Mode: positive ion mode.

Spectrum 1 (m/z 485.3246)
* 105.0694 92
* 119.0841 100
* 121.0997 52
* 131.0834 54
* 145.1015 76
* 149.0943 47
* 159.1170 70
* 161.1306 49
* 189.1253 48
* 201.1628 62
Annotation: Composition C30H45O5+; not identified further. Eluted at 9.3 min.

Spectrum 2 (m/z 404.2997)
* 105.0690 27 C8H9+
* 107.0850 100 C8H11+
* 109.1007 42 C8H13+
* 117.0695 22 C9H9+
* 119.0846 43 C9H11+
* 121.0630 27
* 121.0994 39
* 131.0835 19
* 133.1006 27
* 149.1323 22 C11H17+
Annotation: Best ion formula, uncertain: C21H42NO6+. Confidence 0.78. Eluted at 9.2 min.

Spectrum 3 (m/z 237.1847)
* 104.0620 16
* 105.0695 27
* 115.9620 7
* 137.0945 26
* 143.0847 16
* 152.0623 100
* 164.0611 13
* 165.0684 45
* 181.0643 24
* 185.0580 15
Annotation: Small ions: 105.0695 C8H9+. Formula: undetermined. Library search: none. Eluted at 9.2 min.

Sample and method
Species: Oldenlandia diffusa
Acquired on: 6545 Q-TOF LC/MS
Preparation in this study: 50% ethanol extract; LC-Q-TOF (Agilent 6545), positive ion mode, data-dependent acquisition.
Study design: Herbal medicine extract of Oldenlandia diffusa (BHSSC) was prepared with 50% ethanol and profiled by LC-Q-TOF in positive ion mode. Five replicate data-dependent acquisition runs are provided with no comparison groups.
Run details: extract: 50% ethanol; material: herbal medicine (traditional Chinese medicine) extract
Data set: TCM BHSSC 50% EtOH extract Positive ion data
